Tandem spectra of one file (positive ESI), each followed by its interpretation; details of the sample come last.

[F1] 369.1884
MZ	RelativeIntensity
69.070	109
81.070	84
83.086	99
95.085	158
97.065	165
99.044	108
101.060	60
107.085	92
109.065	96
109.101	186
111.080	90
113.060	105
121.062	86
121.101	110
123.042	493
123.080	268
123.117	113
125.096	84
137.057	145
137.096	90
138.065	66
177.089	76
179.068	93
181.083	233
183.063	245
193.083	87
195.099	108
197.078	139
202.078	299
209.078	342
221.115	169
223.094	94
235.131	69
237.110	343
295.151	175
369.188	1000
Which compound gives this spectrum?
Ion C17H30NaO7+, likely [M+Na]+ of C17H30O7; structure open. Eluted at 12.8 min.
Peaks: 69.070 C5H9+; 81.070 C6H9+; 83.086 C6H11+; 95.085 C7H11+; 97.065 C6H9O+; 99.044 C5H7O2+; 101.060 C5H9O2+; 107.085 C8H11+; 109.065 C7H9O+; 109.101 C8H13+; 111.080 C7H11O+; 113.060 C6H9O2+; 121.062 C6H10NaO+; 123.042 C5H8NaO2+; 137.057 C6H10NaO2+; 177.089 C9H14NaO2+ (C8H16O5 lost); 179.068 C8H12NaO3+ (C9H18O4 lost); 181.083 C8H14NaO3+ (C9H16O4 lost); 183.063 C7H12NaO4+ (C10H18O3 lost); 193.083 C9H14NaO3+ (C8H16O4 lost); 195.099 C9H16NaO3+ (C8H14O4 lost); 197.078 C8H14NaO4+ (C9H16O3 lost); 209.078 C9H14NaO4+ (C8H16O3 lost); 221.115 C11H18NaO3+ (C6H12O4 lost); 223.094 C10H16NaO4+ (C7H14O3 lost); 235.131 C12H20NaO3+ (C5H10O4 lost); 237.110 C11H18NaO4+ (C6H12O3 lost); 295.151 C14H24NaO5+ (C3H6O2 lost); 369.188 precursor

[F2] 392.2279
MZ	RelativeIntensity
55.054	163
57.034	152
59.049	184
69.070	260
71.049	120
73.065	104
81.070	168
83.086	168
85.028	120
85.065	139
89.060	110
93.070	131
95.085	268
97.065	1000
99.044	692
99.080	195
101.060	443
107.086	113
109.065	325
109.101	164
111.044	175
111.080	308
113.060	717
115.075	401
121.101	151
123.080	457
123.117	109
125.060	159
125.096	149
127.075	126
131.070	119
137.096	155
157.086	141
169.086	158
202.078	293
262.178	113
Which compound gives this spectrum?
Tentative composition C18H34NO8+. Eluted at 12.8 min.
Peaks: 55.054 C4H7+; 57.034 C3H5O+; 59.049 C3H7O+; 69.070 C5H9+; 71.049 C4H7O+; 73.065 C4H9O+; 81.070 C6H9+; 83.086 C6H11+; 85.028 C4H5O2+; 85.065 C5H9O+; 89.060 C4H9O2+; 93.070 C7H9+; 95.085 C7H11+; 97.065 C6H9O+; 99.044 C5H7O2+; 99.080 C6H11O+; 101.060 C5H9O2+; 107.086 C8H11+; 109.065 C7H9O+; 109.101 C8H13+; 111.044 C6H7O2+; 111.080 C7H11O+; 113.060 C6H9O2+; 115.075 C6H11O2+; 125.060 C7H9O2+; 127.075 C7H11O2+; 131.070 C6H11O3+; 157.086 C8H13O3+; 169.086 C9H13O3+

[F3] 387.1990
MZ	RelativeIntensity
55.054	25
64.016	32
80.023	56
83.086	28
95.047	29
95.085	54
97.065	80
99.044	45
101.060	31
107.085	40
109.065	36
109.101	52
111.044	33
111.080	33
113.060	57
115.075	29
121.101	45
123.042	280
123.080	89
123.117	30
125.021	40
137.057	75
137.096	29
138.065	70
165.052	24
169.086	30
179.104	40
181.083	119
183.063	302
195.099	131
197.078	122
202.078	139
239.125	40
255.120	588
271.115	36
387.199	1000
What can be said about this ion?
Ion C17H32NaO8+, likely [M+Na]+ of C17H32O8; structure open. Eluted at 12.8 min.
Peaks: 55.054 C4H7+; 83.086 C6H11+; 95.047 C4H8NaO+; 95.085 C7H11+; 97.065 C6H9O+; 99.044 C5H7O2+; 101.060 C5H9O2+; 107.085 C8H11+; 109.065 C7H9O+; 109.101 C8H13+; 111.044 C6H7O2+; 111.080 C7H11O+; 113.060 C6H9O2+; 115.075 C6H11O2+; 123.042 C5H8NaO2+; 125.021 C4H6NaO3+; 137.057 C6H10NaO2+; 165.052 C7H10NaO3+; 169.086 C9H13O3+; 179.104 C9H16NaO2+; 181.083 C8H14NaO3+; 183.063 C7H12NaO4+; 195.099 C9H16NaO3+ (C8H16O5 lost); 197.078 C8H14NaO4+ (C9H18O4 lost); 239.125 C11H20NaO4+ (C6H12O4 lost); 255.120 C11H20NaO5+ (C6H12O3 lost); 271.115 C11H20NaO6+ (C6H12O2 lost); 387.199 precursor

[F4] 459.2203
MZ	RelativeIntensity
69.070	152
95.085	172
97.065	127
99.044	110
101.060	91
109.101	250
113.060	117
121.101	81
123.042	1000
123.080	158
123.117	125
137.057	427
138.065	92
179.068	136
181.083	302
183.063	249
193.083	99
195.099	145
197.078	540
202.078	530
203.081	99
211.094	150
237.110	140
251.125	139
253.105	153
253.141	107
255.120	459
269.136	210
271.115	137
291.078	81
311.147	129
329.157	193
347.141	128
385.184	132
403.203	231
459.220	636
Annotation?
Ion C20H36NaO10+, likely [M+Na]+ of C20H36O10; structure open. Eluted at 12.8 min.
Peaks: 69.070 C5H9+; 95.085 C7H11+; 97.065 C6H9O+; 99.044 C5H7O2+; 101.060 C5H9O2+; 109.101 C8H13+; 113.060 C6H9O2+; 123.042 C5H8NaO2+; 137.057 C6H10NaO2+; 179.068 C8H12NaO3+; 181.083 C8H14NaO3+; 183.063 C7H12NaO4+; 193.083 C9H14NaO3+; 195.099 C9H16NaO3+; 197.078 C8H14NaO4+; 211.094 C9H16NaO4+; 237.110 C11H18NaO4+; 251.125 C12H20NaO4+; 253.105 C11H18NaO5+; 253.141 C12H22NaO4+; 255.120 C11H20NaO5+; 269.136 C12H22NaO5+ (C8H14O5 lost); 271.115 C11H20NaO6+ (C9H16O4 lost); 311.147 C14H24NaO6+ (C6H12O4 lost); 329.157 C14H26NaO7+ (C6H10O3 lost); 385.184 C17H30NaO8+ (C3H6O2 lost); 459.220 precursor

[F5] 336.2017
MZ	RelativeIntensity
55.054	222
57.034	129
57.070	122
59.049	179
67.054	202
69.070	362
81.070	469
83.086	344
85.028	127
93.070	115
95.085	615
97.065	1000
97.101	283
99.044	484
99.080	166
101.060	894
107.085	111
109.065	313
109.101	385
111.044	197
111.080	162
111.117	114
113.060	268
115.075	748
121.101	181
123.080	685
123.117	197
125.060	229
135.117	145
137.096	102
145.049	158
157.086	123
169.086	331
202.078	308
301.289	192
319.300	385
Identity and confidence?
Ion C15H30NO7+, likely [M+NH4]+ of C15H26O7; structure open. Eluted at 13.0 min.
Peaks: 55.054 C4H7+; 57.034 C3H5O+; 57.070 C4H9+; 59.049 C3H7O+; 67.054 C5H7+; 69.070 C5H9+; 81.070 C6H9+; 83.086 C6H11+; 85.028 C4H5O2+; 93.070 C7H9+; 95.085 C7H11+; 97.065 C6H9O+; 97.101 C7H13+; 99.044 C5H7O2+; 99.080 C6H11O+; 101.060 C5H9O2+; 107.085 C8H11+; 109.065 C7H9O+; 109.101 C8H13+; 111.044 C6H7O2+; 111.080 C7H11O+; 111.117 C8H15+; 113.060 C6H9O2+; 115.075 C6H11O2+; 125.060 C7H9O2+; 135.117 C10H15+; 145.049 C6H9O4+ (C9H21NO3 lost); 157.086 C8H13O3+ (C7H17NO4 lost); 169.086 C9H13O3+ (C6H17NO4 lost)

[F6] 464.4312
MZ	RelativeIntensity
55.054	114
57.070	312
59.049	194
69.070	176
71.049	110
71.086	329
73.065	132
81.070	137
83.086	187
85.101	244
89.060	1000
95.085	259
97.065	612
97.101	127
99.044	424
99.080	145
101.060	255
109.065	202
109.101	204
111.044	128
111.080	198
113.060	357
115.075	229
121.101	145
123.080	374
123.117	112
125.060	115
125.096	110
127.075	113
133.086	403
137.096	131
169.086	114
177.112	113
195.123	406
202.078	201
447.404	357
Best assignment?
Precursor loses NH3 to 447.404. Fragments with one fitting formula: 169.086 C9H13O3+, 133.086 C6H13O3+, 127.075 C7H11O2+, 125.060 C7H9O2+, 115.075 C6H11O2+, 113.060 C6H9O2+, 111.080 C7H11O+, 111.044 C6H7O2+, 109.101 C8H13+, 109.065 C7H9O+, 101.060 C5H9O2+, 99.080 C6H11O+, 99.044 C5H7O2+, 97.101 C7H13+, 97.065 C6H9O+, 95.085 C7H11+, 89.060 C4H9O2+, 85.101 C6H13+, 83.086 C6H11+, 81.070 C6H9+, 73.065 C4H9O+, 71.086 C5H11+, 71.049 C4H7O+, 69.070 C5H9+, 59.049 C3H7O+, 57.070 C4H9+, 55.054 C4H7+. Often a marker: 133.086 (polyethylene glycol unit), 89.060 (polyethylene glycol unit); isomers are possible. Eluted at 13.0 min.

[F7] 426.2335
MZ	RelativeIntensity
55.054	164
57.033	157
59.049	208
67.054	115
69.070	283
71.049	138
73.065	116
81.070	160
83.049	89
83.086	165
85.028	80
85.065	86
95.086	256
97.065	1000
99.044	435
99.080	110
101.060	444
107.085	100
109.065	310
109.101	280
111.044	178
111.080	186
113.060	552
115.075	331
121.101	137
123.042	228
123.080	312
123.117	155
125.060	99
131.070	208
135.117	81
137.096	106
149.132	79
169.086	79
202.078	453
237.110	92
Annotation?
Ion C18H36NO10+, likely [M+NH4]+ of C18H32O10; structure open. Eluted at 13.0 min.
Peaks: 55.054 C4H7+; 57.033 C3H5O+; 59.049 C3H7O+; 67.054 C5H7+; 69.070 C5H9+; 71.049 C4H7O+; 73.065 C4H9O+; 81.070 C6H9+; 83.049 C5H7O+; 83.086 C6H11+; 85.028 C4H5O2+; 85.065 C5H9O+; 95.086 C7H11+; 97.065 C6H9O+; 99.044 C5H7O2+; 99.080 C6H11O+; 101.060 C5H9O2+; 107.085 C8H11+; 109.065 C7H9O+; 109.101 C8H13+; 111.044 C6H7O2+; 111.080 C7H11O+; 113.060 C6H9O2+; 115.075 C6H11O2+; 125.060 C7H9O2+; 131.070 C6H11O3+; 135.117 C10H15+; 149.132 C11H17+; 169.086 C9H13O3+

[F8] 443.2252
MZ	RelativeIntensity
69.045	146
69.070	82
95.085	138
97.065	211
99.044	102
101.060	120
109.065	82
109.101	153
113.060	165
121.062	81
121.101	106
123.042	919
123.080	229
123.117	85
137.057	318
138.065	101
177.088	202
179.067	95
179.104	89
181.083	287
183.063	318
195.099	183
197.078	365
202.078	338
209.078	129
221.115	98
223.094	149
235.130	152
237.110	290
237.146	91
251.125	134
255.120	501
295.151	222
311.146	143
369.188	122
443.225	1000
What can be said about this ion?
Ion C20H36NaO9+, likely [M+Na]+ of C20H36O9; structure open. Eluted at 12.8 min.
Peaks: 69.070 C5H9+; 95.085 C7H11+; 97.065 C6H9O+; 99.044 C5H7O2+; 101.060 C5H9O2+; 109.065 C7H9O+; 109.101 C8H13+; 113.060 C6H9O2+; 121.062 C6H10NaO+; 123.042 C5H8NaO2+; 137.057 C6H10NaO2+; 177.088 C9H14NaO2+; 179.067 C8H12NaO3+; 179.104 C9H16NaO2+; 181.083 C8H14NaO3+; 183.063 C7H12NaO4+; 195.099 C9H16NaO3+; 197.078 C8H14NaO4+; 209.078 C9H14NaO4+; 221.115 C11H18NaO3+; 223.094 C10H16NaO4+; 235.130 C12H20NaO3+; 237.110 C11H18NaO4+; 237.146 C12H22NaO3+; 251.125 C12H20NaO4+ (C8H16O5 lost); 255.120 C11H20NaO5+ (C9H16O4 lost); 295.151 C14H24NaO5+ (C6H12O4 lost); 311.146 C14H24NaO6+ (C6H12O3 lost); 369.188 C17H30NaO7+ (C3H6O2 lost); 443.225 precursor

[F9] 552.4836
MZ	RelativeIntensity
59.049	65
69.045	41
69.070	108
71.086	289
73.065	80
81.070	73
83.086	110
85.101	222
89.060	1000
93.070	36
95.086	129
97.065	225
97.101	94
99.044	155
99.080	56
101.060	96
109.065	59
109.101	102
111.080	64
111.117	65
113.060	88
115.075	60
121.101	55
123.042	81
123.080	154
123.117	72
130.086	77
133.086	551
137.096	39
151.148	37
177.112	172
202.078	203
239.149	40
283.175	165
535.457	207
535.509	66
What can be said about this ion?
Tentatively CCCCCCCCCCCCCCCCCCOCCOCCOCCOCCOCCOCCO or a related isomer (C30H62O7, [M+NH4]+). Eluted at 12.9 min.
Candidates for C30H62O7 [M+NH4]+, with the chance of each: CCCCCCCCCCCCCCCCCCOCCOCCOCCOCCOCCOCCO 0.37; other 0.63
Peaks: 59.049 C3H7O+; 69.070 C5H9+; 71.086 C5H11+; 73.065 C4H9O+; 81.070 C6H9+; 83.086 C6H11+; 85.101 C6H13+; 95.086 C7H11+; 97.065 C6H9O+; 97.101 C7H13+; 99.044 C5H7O2+; 99.080 C6H11O+; 101.060 C5H9O2+; 109.065 C7H9O+; 109.101 C8H13+; 111.080 C7H11O+; 111.117 C8H15+; 113.060 C6H9O2+; 115.075 C6H11O2+; 239.149 C10H23O6+; 283.175 C12H27O7+; 535.457 C30H63O7+ (NH3 lost)

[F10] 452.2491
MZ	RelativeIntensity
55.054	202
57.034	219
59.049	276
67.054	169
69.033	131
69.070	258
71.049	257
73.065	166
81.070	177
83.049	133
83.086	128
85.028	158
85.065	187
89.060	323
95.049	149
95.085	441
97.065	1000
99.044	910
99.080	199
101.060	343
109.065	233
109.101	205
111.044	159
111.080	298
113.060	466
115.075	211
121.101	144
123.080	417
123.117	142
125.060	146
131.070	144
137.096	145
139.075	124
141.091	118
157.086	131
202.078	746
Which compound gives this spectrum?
Tentative composition C20H38NO10+. Another ion of the same compound would help confirm this. Eluted at 13.0 min.
Peaks: 55.054 C4H7+; 57.034 C3H5O+; 59.049 C3H7O+; 67.054 C5H7+; 69.033 C4H5O+; 69.070 C5H9+; 71.049 C4H7O+; 73.065 C4H9O+; 81.070 C6H9+; 83.049 C5H7O+; 83.086 C6H11+; 85.028 C4H5O2+; 85.065 C5H9O+; 89.060 C4H9O2+; 95.049 C6H7O+; 95.085 C7H11+; 97.065 C6H9O+; 99.044 C5H7O2+; 99.080 C6H11O+; 101.060 C5H9O2+; 109.065 C7H9O+; 109.101 C8H13+; 111.044 C6H7O2+; 111.080 C7H11O+; 113.060 C6H9O2+; 115.075 C6H11O2+; 125.060 C7H9O2+; 131.070 C6H11O3+; 139.075 C8H11O2+; 141.091 C8H13O2+; 157.086 C8H13O3+

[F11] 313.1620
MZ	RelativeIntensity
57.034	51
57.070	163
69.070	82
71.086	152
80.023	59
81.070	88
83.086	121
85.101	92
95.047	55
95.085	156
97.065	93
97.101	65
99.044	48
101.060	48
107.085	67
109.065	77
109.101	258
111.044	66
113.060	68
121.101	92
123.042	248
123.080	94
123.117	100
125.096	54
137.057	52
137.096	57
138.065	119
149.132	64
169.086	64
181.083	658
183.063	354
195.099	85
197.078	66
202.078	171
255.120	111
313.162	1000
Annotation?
Ion C14H26NaO6+, likely [M+Na]+ of C14H26O6; structure open. Eluted at 12.9 min.
Peaks: 57.034 C3H5O+; 57.070 C4H9+; 69.070 C5H9+; 71.086 C5H11+; 81.070 C6H9+; 83.086 C6H11+; 85.101 C6H13+; 95.047 C4H8NaO+; 95.085 C7H11+; 97.065 C6H9O+; 97.101 C7H13+; 99.044 C5H7O2+; 101.060 C5H9O2+; 107.085 C8H11+; 109.065 C7H9O+; 109.101 C8H13+; 111.044 C6H7O2+; 113.060 C6H9O2+; 123.042 C5H8NaO2+ (C9H18O4 lost); 137.057 C6H10NaO2+ (C8H16O4 lost); 149.132 C11H17+ (C3H9NaO6 lost); 169.086 C9H13O3+ (C5H13NaO3 lost); 181.083 C8H14NaO3+ (C6H12O3 lost); 183.063 C7H12NaO4+ (C7H14O2 lost); 195.099 C9H16NaO3+ (C5H10O3 lost); 197.078 C8H14NaO4+ (C6H12O2 lost); 255.120 C11H20NaO5+ (C3H6O lost); 313.162 precursor

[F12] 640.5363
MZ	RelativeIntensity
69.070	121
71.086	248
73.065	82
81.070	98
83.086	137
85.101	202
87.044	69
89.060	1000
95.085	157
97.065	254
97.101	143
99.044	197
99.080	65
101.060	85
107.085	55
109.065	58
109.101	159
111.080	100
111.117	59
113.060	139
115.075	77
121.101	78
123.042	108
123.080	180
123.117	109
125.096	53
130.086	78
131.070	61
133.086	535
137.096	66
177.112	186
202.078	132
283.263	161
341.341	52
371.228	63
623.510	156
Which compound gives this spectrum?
Tentatively CCCCCCCCCCCCCCCCCCOCCOCCOCCOCCOCCOCCOCCOCCO or a related isomer (C34H70O9, [M+NH4]+). Likely class: Organooxygen compounds. Eluted at 12.9 min.
Candidates for C34H70O9 [M+NH4]+, with the chance of each: CCCCCCCCCCCCCCCCCCOCCOCCOCCOCCOCCOCCOCCOCCO 0.68; other 0.32
Peaks: 69.070 C5H9+; 71.086 C5H11+; 73.065 C4H9O+; 81.070 C6H9+; 83.086 C6H11+; 85.101 C6H13+; 87.044 C4H7O2+; 95.085 C7H11+; 97.065 C6H9O+; 97.101 C7H13+; 99.044 C5H7O2+; 99.080 C6H11O+; 101.060 C5H9O2+; 107.085 C8H11+; 109.065 C7H9O+; 109.101 C8H13+; 111.080 C7H11O+; 111.117 C8H15+; 113.060 C6H9O2+; 115.075 C6H11O2+; 131.070 C6H11O3+; 283.263 C18H35O2+; 341.341 C22H45O2+; 371.228 C16H35O9+; 623.510 C34H71O9+ (NH3 lost)

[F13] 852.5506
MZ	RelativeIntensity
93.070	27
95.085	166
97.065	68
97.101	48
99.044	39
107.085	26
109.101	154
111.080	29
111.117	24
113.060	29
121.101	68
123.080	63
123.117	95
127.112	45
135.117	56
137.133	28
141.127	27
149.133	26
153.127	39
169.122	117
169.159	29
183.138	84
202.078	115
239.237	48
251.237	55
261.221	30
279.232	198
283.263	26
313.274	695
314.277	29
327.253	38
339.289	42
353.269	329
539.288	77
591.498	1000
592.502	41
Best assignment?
Fragments with one fitting formula: 169.122 C10H17O2+, 135.117 C10H15+, 109.101 C8H13+, 97.065 C6H9O+, 95.085 C7H11+. Eluted at 13.0 min.

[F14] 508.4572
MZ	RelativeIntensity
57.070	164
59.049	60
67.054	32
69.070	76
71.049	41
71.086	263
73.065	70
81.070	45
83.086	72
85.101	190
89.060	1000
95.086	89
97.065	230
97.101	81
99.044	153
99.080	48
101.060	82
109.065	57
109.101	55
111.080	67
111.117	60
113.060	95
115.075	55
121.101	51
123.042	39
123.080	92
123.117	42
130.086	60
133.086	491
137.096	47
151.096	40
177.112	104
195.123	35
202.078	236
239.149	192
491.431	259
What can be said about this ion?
Tentatively 2-[2-[2-[2-(2-octadecoxyethoxy)ethoxy]ethoxy]ethoxy]ethanol, CCCCCCCCCCCCCCCCCCOCCOCCOCCOCCOCCO or a related isomer (C28H58O6, [M+NH4]+). Eluted at 13.0 min.
Candidates for C28H58O6 [M+NH4]+, with the chance of each: 2-[2-[2-[2-(2-octadecoxyethoxy)ethoxy]ethoxy]ethoxy]ethanol, CCCCCCCCCCCCCCCCCCOCCOCCOCCOCCOCCO 0.32; other 0.68
Peaks: 57.070 C4H9+; 59.049 C3H7O+; 69.070 C5H9+; 71.049 C4H7O+; 71.086 C5H11+; 73.065 C4H9O+; 81.070 C6H9+; 83.086 C6H11+; 85.101 C6H13+; 95.086 C7H11+; 97.065 C6H9O+; 97.101 C7H13+; 99.044 C5H7O2+; 99.080 C6H11O+; 101.060 C5H9O2+; 109.065 C7H9O+; 109.101 C8H13+; 111.080 C7H11O+; 111.117 C8H15+; 113.060 C6H9O2+; 115.075 C6H11O2+; 151.096 C6H15O4+; 239.149 C10H23O6+; 491.431 C28H59O6+ (NH3 lost)

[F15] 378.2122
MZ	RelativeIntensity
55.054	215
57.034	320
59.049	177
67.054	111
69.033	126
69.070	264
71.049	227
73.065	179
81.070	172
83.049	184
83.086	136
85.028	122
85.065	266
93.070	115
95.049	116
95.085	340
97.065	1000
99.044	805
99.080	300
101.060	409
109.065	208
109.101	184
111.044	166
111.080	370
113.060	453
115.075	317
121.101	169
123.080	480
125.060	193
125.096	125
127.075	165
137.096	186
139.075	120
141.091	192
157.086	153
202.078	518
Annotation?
Tentative composition C17H32NO8+. Eluted at 12.8 min.
Peaks: 55.054 C4H7+; 57.034 C3H5O+; 59.049 C3H7O+; 67.054 C5H7+; 69.033 C4H5O+; 69.070 C5H9+; 71.049 C4H7O+; 73.065 C4H9O+; 81.070 C6H9+; 83.049 C5H7O+; 83.086 C6H11+; 85.028 C4H5O2+; 85.065 C5H9O+; 93.070 C7H9+; 95.049 C6H7O+; 95.085 C7H11+; 97.065 C6H9O+; 99.044 C5H7O2+; 99.080 C6H11O+; 101.060 C5H9O2+; 109.065 C7H9O+; 109.101 C8H13+; 111.044 C6H7O2+; 111.080 C7H11O+; 113.060 C6H9O2+; 115.075 C6H11O2+; 125.060 C7H9O2+; 127.075 C7H11O2+; 139.075 C8H11O2+; 141.091 C8H13O2+; 157.086 C8H13O3+

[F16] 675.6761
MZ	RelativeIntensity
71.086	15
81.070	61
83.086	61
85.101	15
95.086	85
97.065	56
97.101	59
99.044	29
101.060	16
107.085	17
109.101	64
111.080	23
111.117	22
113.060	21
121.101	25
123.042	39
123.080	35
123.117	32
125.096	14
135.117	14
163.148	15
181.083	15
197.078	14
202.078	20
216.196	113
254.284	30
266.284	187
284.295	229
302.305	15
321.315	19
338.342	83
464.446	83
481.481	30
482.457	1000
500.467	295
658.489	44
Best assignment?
The ion is C44H87N2O2+. A better scan would help confirm this. Some main peaks are unassigned, so the spectrum may be mixed. Eluted at 12.8 min.

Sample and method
Source given for the study: environmental samples
Extract: PPL solid-phase extraction
Method: laboratory 19
Material: algae extract
Title: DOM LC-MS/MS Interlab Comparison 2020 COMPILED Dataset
